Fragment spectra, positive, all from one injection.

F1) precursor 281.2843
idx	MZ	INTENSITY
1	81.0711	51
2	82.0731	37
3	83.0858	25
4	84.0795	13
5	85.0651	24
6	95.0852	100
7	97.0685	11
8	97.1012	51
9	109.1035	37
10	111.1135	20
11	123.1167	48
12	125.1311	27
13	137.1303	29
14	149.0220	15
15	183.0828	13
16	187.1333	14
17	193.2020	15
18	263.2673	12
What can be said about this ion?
Small ions: 123.1167 C9H15+, 97.1012 C7H13+, 95.0852 C7H11+, 85.0651 C5H9O+, 83.0858 C6H11+. No confident formula. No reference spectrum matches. Eluted at 336 s.

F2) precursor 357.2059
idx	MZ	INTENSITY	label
1	81.0715	14
2	107.0824	12
3	109.1006	15	C8H13+
4	119.0838	12
5	121.0653	100	C8H9O+
6	135.0807	34	C9H11O+
7	147.0802	26	C10H11O+
8	161.0945	11
9	173.1301	12
10	201.0927	13
11	203.1462	13
12	265.1601	14
13	311.1945	18
14	314.1875	12	C20H26O3+•
15	332.1945	18
16	333.1890	15
17	339.1952	27	C22H27O3+ (loss of H2O)
18	340.1935	23
Best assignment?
Likely formula C22H28O4 ([M+H]+, ion C22H29O4+). Eluted at 212 s.
Structure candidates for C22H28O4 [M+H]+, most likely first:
  0.19 CC1CC2C3CCC4=CC(=O)C=CC4(C)C34OC4CC2(C)C1C(=O)CO
  0.16 CC1CC2C(C(O)CC3(C)C(=C(O)C=O)CCC23)C2(C)C=CC(=O)C=C12
  0.08 CC1CC2C(C(O)CC3(C)C(C(=O)C=O)CCC23)C2(C)C=CC(=O)C=C12
  0.57 something else

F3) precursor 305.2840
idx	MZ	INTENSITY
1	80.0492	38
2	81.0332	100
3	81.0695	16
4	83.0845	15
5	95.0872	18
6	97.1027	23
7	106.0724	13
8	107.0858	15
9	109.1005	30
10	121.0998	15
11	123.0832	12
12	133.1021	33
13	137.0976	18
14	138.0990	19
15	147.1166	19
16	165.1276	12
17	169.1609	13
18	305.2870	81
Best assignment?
Tentative composition C21H37O+. Eluted at 387 s.

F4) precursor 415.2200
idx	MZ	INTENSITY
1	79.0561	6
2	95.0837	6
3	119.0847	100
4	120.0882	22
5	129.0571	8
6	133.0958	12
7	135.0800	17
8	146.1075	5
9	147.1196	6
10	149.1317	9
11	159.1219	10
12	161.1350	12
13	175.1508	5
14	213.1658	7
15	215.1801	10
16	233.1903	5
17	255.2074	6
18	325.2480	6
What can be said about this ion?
Small ions: 149.1317 C11H17+, 135.0800 C9H11O+. No confident formula. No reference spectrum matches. Eluted at 225 s.

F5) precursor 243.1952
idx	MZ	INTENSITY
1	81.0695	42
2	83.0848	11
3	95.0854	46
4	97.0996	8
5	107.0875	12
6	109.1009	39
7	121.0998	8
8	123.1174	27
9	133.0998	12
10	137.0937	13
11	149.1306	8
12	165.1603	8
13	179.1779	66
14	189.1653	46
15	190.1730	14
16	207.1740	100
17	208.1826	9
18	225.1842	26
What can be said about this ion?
Precursor loses H2O to 225.1842, 2 H2O to 207.1740, CH2O2 + H2O to 179.1779. Small ions: 109.1009 C8H13+, 95.0854 C7H11+, 81.0695 C6H9+. No confident formula. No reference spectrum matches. Eluted at 245 s.

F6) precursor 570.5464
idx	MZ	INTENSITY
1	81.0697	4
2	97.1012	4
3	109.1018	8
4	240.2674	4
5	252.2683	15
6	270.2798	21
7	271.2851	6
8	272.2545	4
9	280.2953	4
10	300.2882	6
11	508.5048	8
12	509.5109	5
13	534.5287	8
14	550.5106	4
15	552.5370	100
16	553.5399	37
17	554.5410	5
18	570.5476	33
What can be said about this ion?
Ion formula C35H72NO4+; adduct and structure open. Eluted at 546 s.

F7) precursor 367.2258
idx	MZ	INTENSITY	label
1	121.0632	23
2	128.0612	11	C10H8+•
3	133.0654	7	C9H9O+
4	145.0965	9
5	147.0784	15
6	149.1000	9
7	159.0770	11
8	161.0939	20
9	165.0690	9	C13H9+
10	171.1372	100	C10H19O2+
11	172.1401	10
12	173.0978	11
13	175.1142	12
14	187.1522	8
15	303.6970	8
16	321.2204	14	C23H29O+ (loss of CH2O2)
17	365.1507	8
18	365.2234	15
Best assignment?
Tentative composition C24H31O3+. Another ion of the same compound would help confirm this. Eluted at 198 s.

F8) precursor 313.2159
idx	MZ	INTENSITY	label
1	93.0682	8
2	95.0464	9
3	95.0802	6
4	109.0655	7	C7H9O+
5	109.0985	13
6	114.0997	5
7	119.0859	8	C9H11+
8	121.0645	100	C8H9O+
9	122.0773	7
10	135.1160	9	C10H15+
11	137.0610	6
12	158.1063	5
13	163.0796	7
14	185.1310	7
15	279.2500	5
16	295.2072	19
17	311.2954	6
18	313.2143	20	precursor
Annotation?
Likely formula C21H28O2 ([M+H]+, ion C21H29O2+). Eluted at 226 s.
Structure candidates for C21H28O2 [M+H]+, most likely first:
  0.33 Delta(1)-progesterone, CC(=O)C1CCC2C3CCC4=CC(=O)C=CC4(C)C3CCC12C
  0.11 18-hydroxypregna-1,4,20-trien-3-one, C=CC1CCC2C3CCC4=CC(=O)C=CC4(C)C3CCC12CO
  0.03 CC12C=CC(=O)C=C1CCC1C2CCC2(C)C(=CCO)CCC12 (in silico)
  0.53 something else

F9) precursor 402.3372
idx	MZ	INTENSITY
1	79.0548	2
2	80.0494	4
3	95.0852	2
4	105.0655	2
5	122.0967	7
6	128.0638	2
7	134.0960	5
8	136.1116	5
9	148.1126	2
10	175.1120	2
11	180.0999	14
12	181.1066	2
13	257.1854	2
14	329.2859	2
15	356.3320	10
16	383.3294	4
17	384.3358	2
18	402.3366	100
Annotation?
Precursor loses CH2O2 to 356.3320. Small ions: 136.1116 C9H14N+, 134.0960 C9H12N+, 105.0655 C3H9N2O2+, 95.0852 C7H11+, 80.0494 C5H6N+. No confident formula. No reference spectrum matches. Eluted at 449 s.

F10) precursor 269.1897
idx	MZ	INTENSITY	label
1	79.0532	10	C6H7+
2	81.0709	13
3	93.0712	14
4	95.0842	6
5	121.0637	100	C8H9O+
6	131.0852	7	C10H11+
7	133.0669	6
8	135.0791	12
9	135.1167	63	C10H15+
10	147.0805	6	C10H11O+
11	147.1201	11
12	149.1310	11
13	159.0781	14
14	161.0976	6
15	161.1295	8
16	169.0558	6
17	173.0957	22	C12H13O+ (loss of C7H12)
18	269.1889	66	precursor
Identity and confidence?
Ion formula C19H25O+; adduct and structure open. A better scan would help confirm this. Eluted at 220 s.
Structure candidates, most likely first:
  0.23 Boldenone, CC12C=CC(=O)C=C1CCC1C2CCC2(C)C(O)CCC12 as [M+H-H2O]+
  0.19 CC1=C2CCC3C(CCC4=CC(=O)C=CC43C)C2CC1 as [M+H]+
  0.03 COc1ccc2c(c1)CCC1C2CCC2(C)C=CCC12 as [M+H]+
  0.55 something else

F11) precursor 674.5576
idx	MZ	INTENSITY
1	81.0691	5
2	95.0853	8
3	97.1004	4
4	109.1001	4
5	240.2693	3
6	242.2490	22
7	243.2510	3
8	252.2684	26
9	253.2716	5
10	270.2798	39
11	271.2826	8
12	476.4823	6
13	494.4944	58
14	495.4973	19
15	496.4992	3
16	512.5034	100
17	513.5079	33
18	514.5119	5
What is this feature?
Precursor loses C6H10O5 to 512.5034, C6H12O6 to 494.4944. Small ions: 95.0853 C7H11+. No confident formula. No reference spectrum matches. Eluted at 408 s.

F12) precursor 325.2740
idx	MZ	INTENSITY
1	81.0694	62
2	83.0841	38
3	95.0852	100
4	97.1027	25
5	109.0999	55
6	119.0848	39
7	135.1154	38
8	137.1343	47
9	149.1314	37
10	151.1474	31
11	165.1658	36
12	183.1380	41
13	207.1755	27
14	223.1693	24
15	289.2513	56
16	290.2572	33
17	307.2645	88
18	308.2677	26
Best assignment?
Ion formula C20H37O3+; adduct and structure open. Eluted at 281 s.

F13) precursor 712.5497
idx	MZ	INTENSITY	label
1	76.0391	3
2	131.0839	3
3	135.1171	3
4	145.1012	3
5	147.1162	4	C11H15+
6	149.1317	3
7	158.0822	5
8	175.1478	4
9	187.1474	3
10	201.1628	4	C15H21+
11	213.1646	4
12	215.1804	7
13	229.1591	4
14	321.2569	6	C24H33+
15	339.2684	13	C24H35O+
16	414.2995	100	C26H40NO3+
17	415.3043	21
18	416.3069	4
Which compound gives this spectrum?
[M+H]+ of C44H73NO6; a weak lead is CCCCCC=CCC=CCCCCCCCC(=O)OC1CCC2(C)C(CCC3C2CC(O)C2(C)C(C(C)CCC(=O)NCC(=O)O)CCC32)C1 or something close to it. Eluted at 479 s.
Structure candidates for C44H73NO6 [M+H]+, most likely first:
  0.41 CCCCCC=CCC=CCCCCCCCC(=O)OC1CCC2(C)C(CCC3C2CC(O)C2(C)C(C(C)CCC(=O)NCC(=O)O)CCC32)C1
  0.06 CCCCCC=CCC=CCCCCCCCC(=O)OC1CCC2(C)C(C1)CC(O)C1C2CCC2(C)C(C(C)CCC(=O)NCC(=O)O)CCC12 (in silico)
  0.53 something else

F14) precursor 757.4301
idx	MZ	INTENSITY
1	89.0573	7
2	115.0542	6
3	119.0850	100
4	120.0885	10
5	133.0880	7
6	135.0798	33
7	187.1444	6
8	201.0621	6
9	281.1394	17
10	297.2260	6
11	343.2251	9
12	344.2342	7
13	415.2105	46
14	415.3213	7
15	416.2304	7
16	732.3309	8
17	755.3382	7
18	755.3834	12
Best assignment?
Small ions: 135.0798 C9H11O+, 119.0850 C9H11+, 115.0542 C9H7+. No confident formula. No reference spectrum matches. Eluted at 223 s.

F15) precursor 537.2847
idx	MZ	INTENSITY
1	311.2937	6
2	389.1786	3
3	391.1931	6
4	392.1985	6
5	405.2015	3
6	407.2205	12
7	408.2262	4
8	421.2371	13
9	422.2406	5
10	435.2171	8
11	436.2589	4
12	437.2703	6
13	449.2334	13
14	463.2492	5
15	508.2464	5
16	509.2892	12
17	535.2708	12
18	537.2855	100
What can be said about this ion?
Precursor loses CO to 509.2892. No confident formula. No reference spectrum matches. Eluted at 402 s.

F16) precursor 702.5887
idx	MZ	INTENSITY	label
1	99.0804	9	C6H11O+
2	115.1114	9	C7H15O+
3	117.0906	46	C6H13O2+
4	175.1313	27
5	184.0727	22	C9H12O4+•
6	227.2006	100	C14H27O2+
7	228.2051	9
8	233.1741	11	C12H25O4+
9	256.2633	23	C16H34NO+
10	266.2827	28	C18H36N+
11	270.2766	8
12	280.2981	10
13	284.2985	25
14	522.5211	60
15	523.5300	18
16	540.5364	74
17	541.5370	20
18	563.4995	10
What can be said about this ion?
Tentatively the lipid HexCer 34:0;O2 (C40H79NO8, [M+H]+). Eluted at 452 s.

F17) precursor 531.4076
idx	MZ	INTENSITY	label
1	77.0048	6	C2H5OS+
2	83.0862	8	C6H11+
3	85.1005	16	C6H13+
4	97.0993	5
5	105.0002	100	C3H5O2S+
6	111.1152	9
7	123.0108	16	C3H7O3S+
8	169.1933	6
9	238.2526	6
10	256.2628	4
11	272.2541	4
12	273.1887	7	C15H29O2S+
13	291.1974	7	C15H31O3S+
14	345.2075	28
15	363.2202	4	C18H35O5S+
16	510.4922	19
17	511.4910	10
18	531.4066	22	precursor
Which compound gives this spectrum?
[M+H]+ of C30H58O5S; probably CCCCCCCCCCCCOC(=O)CCSCCC(=O)OCCCCCCC(O)CCCCC or a near isomer. Eluted at 489 s.

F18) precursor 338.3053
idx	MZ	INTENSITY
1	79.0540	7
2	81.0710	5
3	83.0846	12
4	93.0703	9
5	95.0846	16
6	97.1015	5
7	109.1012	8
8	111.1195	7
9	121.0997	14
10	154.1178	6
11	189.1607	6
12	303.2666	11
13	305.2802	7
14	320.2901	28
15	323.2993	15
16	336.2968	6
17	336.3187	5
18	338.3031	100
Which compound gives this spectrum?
Tentative composition C21H40NO2+. Eluted at 312 s.

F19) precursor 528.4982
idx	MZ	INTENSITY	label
1	81.0708	6
2	83.0865	4
3	95.0855	3
4	96.0888	2
5	97.1010	5	C7H13+
6	226.2532	7	C15H32N+
7	238.2538	18
8	252.2670	3
9	256.2653	23
10	257.2663	3
11	272.2581	11	C16H34NO2+
12	274.2736	5	C16H36NO2+
13	492.4757	14	C32H62NO2+ (loss of 2 H2O)
14	493.4683	3
15	510.4878	100	C32H64NO3+ (loss of H2O)
16	511.4903	29
17	512.4942	5
18	528.4988	26	precursor
What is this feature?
Tentatively the lipid Cer 32:0;O3 (C32H65NO4, [M+H]+). Eluted at 483 s.

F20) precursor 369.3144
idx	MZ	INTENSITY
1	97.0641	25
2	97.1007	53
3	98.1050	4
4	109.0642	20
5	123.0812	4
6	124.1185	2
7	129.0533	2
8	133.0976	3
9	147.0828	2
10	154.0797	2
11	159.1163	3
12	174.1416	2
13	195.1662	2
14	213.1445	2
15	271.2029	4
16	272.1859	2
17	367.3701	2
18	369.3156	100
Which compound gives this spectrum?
Ranked ion formulas (unconfirmed): C26H41O+, score 0.63. Under C26H41O+: peaks explained: 159.1163 C12H15+, 109.0642 C7H9O+, 97.1007 C7H13+, 97.0641 C6H9O+. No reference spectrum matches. Eluted at 486 s.

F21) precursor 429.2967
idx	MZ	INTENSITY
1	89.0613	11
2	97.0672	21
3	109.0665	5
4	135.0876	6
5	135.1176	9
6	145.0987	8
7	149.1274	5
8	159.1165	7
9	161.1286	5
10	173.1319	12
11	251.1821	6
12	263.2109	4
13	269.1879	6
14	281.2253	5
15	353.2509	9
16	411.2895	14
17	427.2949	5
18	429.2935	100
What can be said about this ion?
Small ions: 173.1319 C13H17+, 161.1286 C7H17N2O2+, 159.1165 C12H15+. No confident formula. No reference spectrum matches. Eluted at 254 s.

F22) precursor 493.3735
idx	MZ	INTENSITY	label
1	89.0582	3
2	133.0881	2
3	255.2319	100	C16H31O2+
4	256.2359	13
5	257.2396	3
6	435.2701	2
What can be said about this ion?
[M+H]+ of C26H52O8; a weak lead is CCCCCCCCCCCCCC(=O)OCCOCCOCCOCCOCCOCCO or something close to it. Likely class: Fatty Acyls. Eluted at 316 s.
Structure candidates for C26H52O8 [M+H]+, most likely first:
  0.68 CCCCCCCCCCCCCC(=O)OCCOCCOCCOCCOCCOCCO
  0.32 something else

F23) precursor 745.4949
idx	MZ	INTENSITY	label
1	89.0596	10	C4H9O2+
2	133.0855	12	C6H13O3+
3	177.1116	6	C8H17O4+
4	199.1693	100	C12H23O2+
5	200.1726	11
6	243.1946	3
7	331.2477	2
8	649.4505	5	C34H65O11+ (loss of C2H8O4)
Which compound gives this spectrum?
[M+H]+ of C36H72O15; best candidate, uncertain: CCCCCCCCCC(=O)OCCOCCOCCOCCOCCOCCOCCOCCOCCOCCOCCOCCOCCO. Likely class: Fatty Acyls. Eluted at 227 s.
Structure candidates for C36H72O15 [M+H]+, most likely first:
  0.68 CCCCCCCCCC(=O)OCCOCCOCCOCCOCCOCCOCCOCCOCCOCCOCCOCCOCCO
  0.32 something else

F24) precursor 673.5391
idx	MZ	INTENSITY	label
1	83.0851	5	C6H11+
2	109.0998	8
3	133.1009	5	C10H13+
4	141.1271	8	C9H17O+
5	145.1016	5	C11H13+
6	147.1163	5	C11H15+
7	149.1327	5	C11H17+
8	171.1382	65	C10H19O2+
9	172.1417	7
10	245.2265	6	C18H29+
11	299.2575	100	C18H35O3+
12	300.2643	14
13	309.2784	54	C20H37O2+
14	310.2810	16
15	357.2781	59	C24H37O2+
16	358.2820	12
17	670.4974	26
18	671.5018	9
Best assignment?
Tentative composition C42H73O6+. Eluted at 474 s.

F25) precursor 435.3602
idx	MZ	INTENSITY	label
1	83.0467	4
2	98.9832	100	H4O4P+
3	108.0923	4
4	111.0415	7
5	116.9930	9
6	133.1014	3
7	149.1330	4	C11H17+
8	157.1230	3
9	162.0633	2
10	165.0910	6
11	166.0966	12
12	167.0991	8
13	168.0971	4
14	283.2643	4
15	395.3667	5
16	432.3821	4
17	433.3614	6
18	433.4010	38
Which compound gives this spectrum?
Likely formula C24H51O4P ([M+H]+, ion C24H52O4P+). Likely class: Organic phosphoric acids and derivatives. A better scan would help confirm this. Eluted at 552 s.
Structure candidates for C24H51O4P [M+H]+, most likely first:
  0.21 didodecyl hydrogen phosphate, CCCCCCCCCCCCOP(=O)(O)OCCCCCCCCCCCC
  0.07 dodecyl dihexyl phosphate, CCCCCCCCCCCCOP(=O)(OCCCCCC)OCCCCCC
  0.03 Tris(2-ethylhexyl)phosphate, CCCCC(CC)COP(=O)(OCC(CC)CCCC)OCC(CC)CCCC
  0.03 bis(2-butyloctyl) hydrogen phosphate, CCCCCCC(CCCC)COP(=O)(O)OCC(CCCC)CCCCCC
  0.66 something else

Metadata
Organism or sample type: Homo sapiens
Acquired on: maXis
Extract: 90% ethanol-water
Material: feces (swab extract)
Title: AMG Veg 500 09222016
